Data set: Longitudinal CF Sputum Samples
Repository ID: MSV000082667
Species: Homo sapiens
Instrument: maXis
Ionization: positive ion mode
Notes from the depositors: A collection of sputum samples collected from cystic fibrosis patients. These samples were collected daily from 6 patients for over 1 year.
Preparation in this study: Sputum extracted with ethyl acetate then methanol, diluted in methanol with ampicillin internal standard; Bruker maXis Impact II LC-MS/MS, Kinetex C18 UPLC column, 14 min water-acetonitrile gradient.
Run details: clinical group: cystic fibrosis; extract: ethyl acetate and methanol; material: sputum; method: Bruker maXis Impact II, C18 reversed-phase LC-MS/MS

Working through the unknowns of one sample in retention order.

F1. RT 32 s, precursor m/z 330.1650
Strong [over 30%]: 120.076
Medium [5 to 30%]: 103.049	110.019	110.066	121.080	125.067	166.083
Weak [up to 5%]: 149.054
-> Tentative composition C14H24N3O6+.
Peaks:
m/z 166.083 C4H12N3O4+
m/z 149.054 C4H9N2O4+
m/z 120.076 C3H10N3O2+
m/z 103.049 C3H7N2O2+

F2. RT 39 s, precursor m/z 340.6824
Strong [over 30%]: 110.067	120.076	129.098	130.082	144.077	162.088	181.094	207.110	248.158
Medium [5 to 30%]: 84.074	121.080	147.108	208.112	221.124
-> Not annotated.

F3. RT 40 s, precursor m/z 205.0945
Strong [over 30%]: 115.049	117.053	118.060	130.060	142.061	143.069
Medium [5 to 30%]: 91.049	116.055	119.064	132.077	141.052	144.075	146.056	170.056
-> Tentative formulas, best first: C6H13N4O4+ (85% of fragment height).

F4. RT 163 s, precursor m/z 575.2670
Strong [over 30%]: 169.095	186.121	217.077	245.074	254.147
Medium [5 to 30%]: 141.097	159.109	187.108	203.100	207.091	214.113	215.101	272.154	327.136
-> Likely formula C23H38N6O11 ([M+H]+, ion C23H39N6O11+). This scan alone may not settle the call.
Chance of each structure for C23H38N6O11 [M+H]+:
CC(C)C(NC(=O)C(CCC(=O)O)NC(=O)C(CC(=O)O)NC(=O)C(NC(=O)C(N)CC(N)=O)C(C)C)C(=O)O (in silico) 15%
other 85%
Peaks:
m/z 327.136 C11H23N2O9+
m/z 272.154 C7H22N5O6+
m/z 207.091 C14H11N2+
m/z 187.108 C8H15N2O3+

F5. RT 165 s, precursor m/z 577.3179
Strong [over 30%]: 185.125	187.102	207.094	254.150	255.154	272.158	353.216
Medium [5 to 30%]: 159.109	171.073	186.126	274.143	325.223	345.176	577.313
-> Likely formula C24H44N6O10 ([M+H]+, ion C24H45N6O10+). Likely class: Polypeptides. This scan alone may not settle the call.
Peaks:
m/z 577.313 precursor
m/z 274.143 C16H20NO3+
m/z 254.150 C12H20N3O3+

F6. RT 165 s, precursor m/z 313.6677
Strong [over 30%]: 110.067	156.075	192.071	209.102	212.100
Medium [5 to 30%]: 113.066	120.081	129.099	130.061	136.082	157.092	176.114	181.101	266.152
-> Not annotated.

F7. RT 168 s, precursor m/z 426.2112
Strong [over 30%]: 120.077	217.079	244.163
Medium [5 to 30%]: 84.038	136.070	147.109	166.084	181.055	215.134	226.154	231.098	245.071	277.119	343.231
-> Tentative composition C22H28N5O4+. This scan alone may not settle the call.
Peaks:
m/z 277.119 C14H17N2O4+
m/z 244.163 C11H22N3O3+
m/z 226.154 C11H20N3O2+
m/z 120.077 C3H10N3O2+

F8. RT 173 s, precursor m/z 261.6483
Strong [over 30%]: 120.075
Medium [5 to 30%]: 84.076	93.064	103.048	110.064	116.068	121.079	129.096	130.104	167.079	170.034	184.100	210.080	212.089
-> Unassigned.

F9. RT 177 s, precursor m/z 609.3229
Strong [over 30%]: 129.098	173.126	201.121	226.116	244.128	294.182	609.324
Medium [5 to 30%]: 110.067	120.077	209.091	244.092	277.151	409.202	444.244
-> Likely formula C28H44N6O9 ([M+H]+, ion C28H45N6O9+). This scan alone may not settle the call.
Chance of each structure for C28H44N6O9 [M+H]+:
CC(C)CC(NC(=O)C(N)CO)C(=O)NC(CC(=O)O)C(=O)NC(CCCCN)C(=O)NC(Cc1ccccc1)C(=O)O (in silico) 6%
CCC(C)C(NC(=O)C(N)CO)C(=O)NC(CC(=O)O)C(=O)NC(CCCCN)C(=O)NC(Cc1ccccc1)C(=O)O (in silico) 5%
other 89%
Peaks:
m/z 609.324 precursor
m/z 444.244 C19H34N5O7+
m/z 277.151 C10H21N4O5+
m/z 244.128 C10H18N3O4+
m/z 244.092 C9H14N3O5+
m/z 209.091 C10H13N2O3+
m/z 120.077 C3H10N3O2+

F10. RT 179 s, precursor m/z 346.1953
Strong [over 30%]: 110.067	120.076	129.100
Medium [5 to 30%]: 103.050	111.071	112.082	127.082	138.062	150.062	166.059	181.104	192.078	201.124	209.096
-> Composition C15H28N3O6+; not identified further. This scan alone may not settle the call.

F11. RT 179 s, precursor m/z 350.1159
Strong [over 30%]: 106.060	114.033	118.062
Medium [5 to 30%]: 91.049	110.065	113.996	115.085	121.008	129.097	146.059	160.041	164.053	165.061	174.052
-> [M+H]+ of C16H19N3O4S; a weak lead is Ampicillin, CC1(C)SC2C(NC(=O)C(N)c3ccccc3)C(=O)N2C1C(=O)O or something close to it.
Chance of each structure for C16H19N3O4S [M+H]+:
Ampicillin, CC1(C)SC2C(NC(=O)C(N)c3ccccc3)C(=O)N2C1C(=O)O 37%
other 63%
Peaks:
m/z 164.053 C9H10NS+
m/z 160.041 C6H10NO2S+
m/z 146.059 C9H8NO+
m/z 121.008 C2H5N2O2S+
m/z 118.062 C3H8N3O2+
m/z 91.049 C2H7N2O2+

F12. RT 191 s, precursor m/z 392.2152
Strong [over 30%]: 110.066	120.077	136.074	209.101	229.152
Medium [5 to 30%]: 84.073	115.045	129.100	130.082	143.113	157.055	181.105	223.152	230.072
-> Tentative composition C20H30N3O5+. This scan alone may not settle the call.

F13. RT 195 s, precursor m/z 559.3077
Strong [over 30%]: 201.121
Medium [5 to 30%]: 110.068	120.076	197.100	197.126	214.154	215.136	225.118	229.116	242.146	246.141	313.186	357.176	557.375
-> Likely formula C24H42N6O9 ([M+H]+, ion C24H43N6O9+).
Peaks:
m/z 357.176 C15H25N4O6+
m/z 242.146 C6H20N5O5+
m/z 225.118 C6H17N4O5+
m/z 214.154 C10H20N3O2+
m/z 120.076 C3H10N3O2+

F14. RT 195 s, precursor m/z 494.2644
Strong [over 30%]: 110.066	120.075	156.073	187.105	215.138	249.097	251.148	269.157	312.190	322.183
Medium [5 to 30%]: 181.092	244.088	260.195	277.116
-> Tentative composition C23H36N5O7+. This scan alone may not settle the call.
Peaks:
m/z 322.183 C14H28NO7+
m/z 312.190 C15H26N3O4+
m/z 277.116 C14H17N2O4+
m/z 260.195 C12H26N3O3+
m/z 215.138 C10H19N2O3+
m/z 181.092 C4H13N4O4+

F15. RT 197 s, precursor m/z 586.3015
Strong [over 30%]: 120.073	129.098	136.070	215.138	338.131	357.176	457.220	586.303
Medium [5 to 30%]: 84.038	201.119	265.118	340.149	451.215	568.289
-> Precursor loses H2O to 568.289.

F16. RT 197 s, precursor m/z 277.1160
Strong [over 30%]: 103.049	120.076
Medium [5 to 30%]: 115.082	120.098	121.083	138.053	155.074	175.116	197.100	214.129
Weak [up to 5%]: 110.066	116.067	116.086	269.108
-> Composition C14H17N2O4+; not identified further. This scan alone may not settle the call. Some main peaks are unassigned, so the spectrum may be mixed.

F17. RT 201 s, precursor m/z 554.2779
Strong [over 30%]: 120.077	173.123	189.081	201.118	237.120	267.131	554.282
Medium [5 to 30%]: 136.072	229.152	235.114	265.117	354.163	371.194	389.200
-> Tentative composition C25H40N5O9+. This scan alone may not settle the call.
Chance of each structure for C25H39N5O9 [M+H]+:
CC(C)CC(NC(=O)C(NC(=O)C(Cc1ccc(O)cc1)NC(=O)C(N)CO)C(C)O)C(=O)NC(C)C(=O)O 5%
CC(C)C(NC(=O)C(NC(=O)C(N)CO)C(C)O)C(=O)NC(C(=O)NC(Cc1ccccc1)C(=O)O)C(C)O (in silico) 4%
CC(C)CC(NC(=O)C(CO)NC(=O)C(N)Cc1ccccc1)C(=O)NC(CO)C(=O)NC(C(=O)O)C(C)O 3%
other 88%
Peaks:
m/z 554.282 precursor
m/z 389.200 C16H29N4O7+
m/z 265.117 C13H17N2O4+
m/z 136.072 C3H10N3O3+
m/z 120.077 C3H10N3O2+

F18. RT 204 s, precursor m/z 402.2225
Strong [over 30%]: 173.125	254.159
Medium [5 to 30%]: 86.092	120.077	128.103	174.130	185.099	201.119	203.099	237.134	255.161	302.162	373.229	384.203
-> Tentative composition C18H32N3O7+. This scan alone may not settle the call. Some main peaks are unassigned, so the spectrum may be mixed.

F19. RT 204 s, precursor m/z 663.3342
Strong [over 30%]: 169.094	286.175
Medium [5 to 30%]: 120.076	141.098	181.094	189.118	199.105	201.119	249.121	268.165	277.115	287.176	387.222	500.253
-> Likely formula C31H46N6O10 ([M+H]+, ion C31H47N6O10+). Likely class: Polypeptides.
Chance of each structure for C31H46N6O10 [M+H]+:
CC(NC(=O)C1CCCN1C(=O)C(NC(=O)C(Cc1ccccc1)NC(=O)C(N)CCC(=O)O)C(C)O)C(=O)NC(C(=O)O)C(C)C (in silico) 19%
other 81%
Peaks:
m/z 286.175 C13H24N3O4+
m/z 268.165 C13H22N3O3+
m/z 120.076 C3H10N3O2+

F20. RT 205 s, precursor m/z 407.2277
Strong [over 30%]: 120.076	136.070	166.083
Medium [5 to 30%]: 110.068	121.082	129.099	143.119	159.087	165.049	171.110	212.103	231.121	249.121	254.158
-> Likely formula C20H30N4O5 ([M+H]+, ion C20H31N4O5+). This scan alone may not settle the call.
Chance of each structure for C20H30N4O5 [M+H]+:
CC(NC(=O)C(C)NC(=O)C(N)C(C)C)C(=O)NC(Cc1ccccc1)C(=O)O 10%
CC(N)C(=O)NC(C(=O)NC(C)C(=O)NC(Cc1ccccc1)C(=O)O)C(C)C 4%
other 86%
Peaks:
m/z 231.121 C11H19O5+
m/z 212.103 C9H14N3O3+
m/z 166.083 C4H12N3O4+
m/z 165.049 C4H9N2O5+
m/z 159.087 C5H11N4O2+
m/z 143.119 C7H15N2O+
m/z 136.070 C3H10N3O3+
m/z 120.076 C3H10N3O2+

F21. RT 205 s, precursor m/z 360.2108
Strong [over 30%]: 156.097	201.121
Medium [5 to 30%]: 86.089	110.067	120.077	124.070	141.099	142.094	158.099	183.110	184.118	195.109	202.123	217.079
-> Tentative composition C16H30N3O6+. This scan alone may not settle the call.

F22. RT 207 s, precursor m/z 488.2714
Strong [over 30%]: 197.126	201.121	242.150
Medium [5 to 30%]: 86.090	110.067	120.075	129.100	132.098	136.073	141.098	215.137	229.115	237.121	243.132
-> Likely formula C21H37N5O8 ([M+H]+, ion C21H38N5O8+).
Peaks:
m/z 243.132 C11H19N2O4+
m/z 242.150 C11H20N3O3+
m/z 229.115 C5H17N4O6+
m/z 120.075 C3H10N3O2+

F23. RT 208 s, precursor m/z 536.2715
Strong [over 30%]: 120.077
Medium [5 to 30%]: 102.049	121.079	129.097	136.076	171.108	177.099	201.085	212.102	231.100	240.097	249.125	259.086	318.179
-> Tentative composition C25H38N5O8+. This scan alone may not settle the call.
Peaks:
m/z 240.097 C10H14N3O4+
m/z 212.102 C9H14N3O3+
m/z 136.076 C8H10NO+
m/z 120.077 C3H10N3O2+

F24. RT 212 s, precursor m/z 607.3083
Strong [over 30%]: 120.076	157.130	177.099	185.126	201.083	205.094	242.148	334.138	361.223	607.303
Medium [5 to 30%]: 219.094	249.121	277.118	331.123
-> Likely formula C28H42N6O9 ([M+H]+, ion C28H43N6O9+).
Chance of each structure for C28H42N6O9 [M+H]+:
CC(C)CC(NC(=O)C(C)N)C(=O)NCC(=O)NC(Cc1ccccc1)C(=O)NC(CCC(=O)O)C(=O)NC(C)C(=O)O (in silico) 11%
other 89%
Peaks:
m/z 607.303 precursor
m/z 120.076 C3H10N3O2+

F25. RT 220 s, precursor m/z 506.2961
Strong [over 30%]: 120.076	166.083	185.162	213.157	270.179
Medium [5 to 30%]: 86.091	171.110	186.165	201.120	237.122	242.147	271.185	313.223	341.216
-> Likely formula C25H39N5O6 ([M+H]+, ion C25H40N5O6+). Likely class: Polypeptides.
Peaks:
m/z 341.216 C16H29N4O4+
m/z 313.223 C15H29N4O3+
m/z 270.179 C13H24N3O3+
m/z 242.147 C6H20N5O5+
m/z 237.122 C12H17N2O3+
m/z 166.083 C4H12N3O4+
m/z 120.076 C3H10N3O2+

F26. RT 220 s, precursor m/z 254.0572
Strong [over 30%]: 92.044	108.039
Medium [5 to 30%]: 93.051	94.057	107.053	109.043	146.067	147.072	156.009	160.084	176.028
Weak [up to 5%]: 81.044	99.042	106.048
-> Tentative composition C10H12N3O3S+. This scan alone may not settle the call.
Peaks:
m/z 81.044 C4H5N2+

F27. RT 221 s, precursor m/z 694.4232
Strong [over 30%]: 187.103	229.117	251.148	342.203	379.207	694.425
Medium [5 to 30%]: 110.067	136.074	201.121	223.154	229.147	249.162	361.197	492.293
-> Likely formula C32H55N9O8 ([M+H]+, ion C32H56N9O8+). This scan alone may not settle the call.
Peaks:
m/z 694.425 precursor
m/z 249.162 C19H21+

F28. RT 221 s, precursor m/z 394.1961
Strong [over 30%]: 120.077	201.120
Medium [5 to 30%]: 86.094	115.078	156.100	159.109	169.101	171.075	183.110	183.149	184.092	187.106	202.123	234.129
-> Tentative composition C19H28N3O6+. Some main peaks are unassigned, so the spectrum may be mixed.

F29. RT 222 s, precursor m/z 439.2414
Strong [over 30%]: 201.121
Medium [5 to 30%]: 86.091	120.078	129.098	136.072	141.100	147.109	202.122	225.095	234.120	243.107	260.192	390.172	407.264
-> Tentative composition C22H35N2O7+. This scan alone may not settle the call. Some main peaks are unassigned, so the spectrum may be mixed.
